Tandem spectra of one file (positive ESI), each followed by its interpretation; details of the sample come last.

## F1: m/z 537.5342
[69.982,43];[80.943,40];[105.901,41];[281.295,261] (C18H37N2+);
[282.279,999] (C18H36NO+);[299.306,200] (C18H39N2O+)
What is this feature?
Tentatively N-[2-(hexadecanoylamino)ethyl]hexadecanamide, CCCCCCCCCCCCCCCC(=O)NCCNC(=O)CCCCCCCCCCCCCCC or a related isomer (C34H68N2O2, [M+H]+). Class: Fatty Acyls. Observed at 2.7 min.
Candidates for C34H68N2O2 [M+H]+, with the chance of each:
  N-[2-(hexadecanoylamino)ethyl]hexadecanamide, CCCCCCCCCCCCCCCC(=O)NCCNC(=O)CCCCCCCCCCCCCCC: 0.42
  2-hexyl-N-[2-(2-hexyldecanoylamino)ethyl]decanamide, CCCCCCCCC(CCCCCC)C(=O)NCCNC(=O)C(CCCCCC)CCCCCCCC: 0.04
  not listed: 0.54

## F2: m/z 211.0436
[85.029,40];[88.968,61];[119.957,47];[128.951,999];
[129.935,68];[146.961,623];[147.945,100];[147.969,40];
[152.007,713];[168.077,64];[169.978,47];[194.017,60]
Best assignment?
Likely inorganic or metal-containing ion. Observed at 2.7 min.

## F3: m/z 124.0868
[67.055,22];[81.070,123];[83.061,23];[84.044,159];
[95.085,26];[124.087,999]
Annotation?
Ion C6H10N3+, likely [M+H]+ of C6H9N3; structure open. Observed at 2.7 min.

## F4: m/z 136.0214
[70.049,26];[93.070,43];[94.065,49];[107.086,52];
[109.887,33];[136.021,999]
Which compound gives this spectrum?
Tentative composition C7H6NS+. Observed at 2.7 min.

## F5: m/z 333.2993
[51.926,52];[55.968,38];[57.070,458] (C4H9+);[71.086,273] (C5H11+);
[85.101,223] (C6H13+);[89.060,999];[91.013,46];[109.100,48] (C8H13+);
[121.070,49];[121.151,44];[133.086,94];[151.097,307] (C6H15O4+);
[190.897,44]
Identity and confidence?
Tentatively 2-[2-(2-tridecoxyethoxy)ethoxy]ethanol, CCCCCCCCCCCCCOCCOCCOCCO or a related isomer (C19H40O4, [M+H]+). Class: Organooxygen compounds. Observed at 2.7 min.
Candidates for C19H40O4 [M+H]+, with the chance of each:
  2-[2-(2-tridecoxyethoxy)ethoxy]ethanol, CCCCCCCCCCCCCOCCOCCOCCO: 0.63
  2-[2-[2-(11-methyldodecoxy)ethoxy]ethoxy]ethanol, CC(C)CCCCCCCCCCOCCOCCOCCO: 0.04
  not listed: 0.33

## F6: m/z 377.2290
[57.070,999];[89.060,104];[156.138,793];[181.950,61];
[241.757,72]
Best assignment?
Unassigned. Observed at 2.8 min.

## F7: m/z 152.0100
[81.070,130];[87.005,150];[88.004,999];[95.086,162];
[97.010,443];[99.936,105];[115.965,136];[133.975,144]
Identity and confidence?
No annotation. Observed at 2.8 min.

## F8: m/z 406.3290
[69.922,50];[262.960,55];[280.787,64];[360.323,999] (C22H43NNaO+ (loss of CH2O2));
[361.327,83];[406.329,974] (C23H45NNaO3+ (precursor))
Annotation?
Tentative composition C23H45NNaO3+. Observed at 2.8 min.
Candidates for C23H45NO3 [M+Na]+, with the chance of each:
  11-(dodecanoylamino)undecanoic acid, CCCCCCCCCCCC(=O)NCCCCCCCCCCC(=O)O: 0.14
  Serinolamide A, CCCCCCCCCCCCCC=CCCC(=O)N(C)C(CO)COC: 0.03
  not listed: 0.83

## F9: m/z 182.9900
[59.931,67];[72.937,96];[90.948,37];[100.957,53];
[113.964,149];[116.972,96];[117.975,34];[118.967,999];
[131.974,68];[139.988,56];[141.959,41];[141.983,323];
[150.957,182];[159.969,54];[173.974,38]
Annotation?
Likely inorganic or metal-containing ion. Observed at 2.9 min.

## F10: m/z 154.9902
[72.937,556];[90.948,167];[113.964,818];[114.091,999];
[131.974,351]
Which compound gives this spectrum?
Reads as iron adduct ion (FeC4H7N2O+). Observed at 2.9 min.

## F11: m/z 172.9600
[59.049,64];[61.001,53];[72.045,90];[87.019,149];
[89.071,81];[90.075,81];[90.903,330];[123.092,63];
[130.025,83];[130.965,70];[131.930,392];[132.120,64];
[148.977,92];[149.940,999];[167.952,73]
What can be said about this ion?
Likely inorganic or metal-containing ion. Observed at 2.9 min.

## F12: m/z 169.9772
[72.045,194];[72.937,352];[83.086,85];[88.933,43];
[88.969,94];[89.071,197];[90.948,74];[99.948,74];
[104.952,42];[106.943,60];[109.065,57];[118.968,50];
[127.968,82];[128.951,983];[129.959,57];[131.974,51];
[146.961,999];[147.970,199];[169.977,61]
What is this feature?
Likely inorganic or metal-containing ion. Observed at 2.9 min.

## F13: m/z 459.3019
[57.070,192] (C4H9+);[114.905,25];[121.152,22];[123.116,34];
[235.052,505] (C12H12O3P+);[291.114,606] (C16H20O3P+);[347.177,999] (C20H28O3P+);[348.184,43];
[403.241,151] (C24H36O3P+ (loss of C4H8))
Annotation?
Ion C28H44O3P+, likely [M+H]+ of C28H43O3P; structure open. Class: Benzene and substituted derivatives. Observed at 3.0 min.
Candidates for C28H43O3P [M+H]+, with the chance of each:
  bis(2,4-ditert-butylphenyl) hydrogen phosphite, CC(C)(C)c1ccc(OP(O)Oc2ccc(C(C)(C)C)cc2C(C)(C)C)c(C(C)(C)C)c1: 0.49
  bis(3,5-ditert-butylphenyl) hydrogen phosphite, CC(C)(C)c1cc(OP(O)Oc2cc(C(C)(C)C)cc(C(C)(C)C)c2)cc(C(C)(C)C)c1: 0.03
  bis(3,4-ditert-butylphenyl) hydrogen phosphite, CC(C)(C)c1ccc(OP(O)Oc2ccc(C(C)(C)C)c(C(C)(C)C)c2)cc1C(C)(C)C: 0.03
  not listed: 0.45

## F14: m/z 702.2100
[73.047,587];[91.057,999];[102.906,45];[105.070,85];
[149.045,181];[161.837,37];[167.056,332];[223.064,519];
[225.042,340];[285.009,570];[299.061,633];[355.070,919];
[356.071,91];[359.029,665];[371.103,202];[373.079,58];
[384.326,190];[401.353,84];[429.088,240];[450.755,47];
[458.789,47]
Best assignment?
Likely siloxane background ion. Observed at 3.0 min.

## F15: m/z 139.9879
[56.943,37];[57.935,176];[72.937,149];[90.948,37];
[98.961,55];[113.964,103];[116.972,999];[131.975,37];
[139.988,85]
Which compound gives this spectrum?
Likely inorganic or metal-containing ion. Observed at 3.1 min.

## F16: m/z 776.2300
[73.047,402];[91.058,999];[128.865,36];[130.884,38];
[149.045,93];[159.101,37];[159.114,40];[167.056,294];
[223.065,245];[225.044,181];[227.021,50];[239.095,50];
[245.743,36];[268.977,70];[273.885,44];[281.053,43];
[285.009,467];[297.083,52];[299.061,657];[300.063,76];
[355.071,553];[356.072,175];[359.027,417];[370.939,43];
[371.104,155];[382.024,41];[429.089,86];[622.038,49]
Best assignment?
Likely siloxane background ion. Observed at 3.2 min.

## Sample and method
Acquired on: Q Exactive
Study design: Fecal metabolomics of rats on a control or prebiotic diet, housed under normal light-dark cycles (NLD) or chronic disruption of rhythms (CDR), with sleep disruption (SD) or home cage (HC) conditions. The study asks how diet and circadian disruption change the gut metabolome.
Run type: blank
Dataset: ONR Primary - Rat - fecal
Accession: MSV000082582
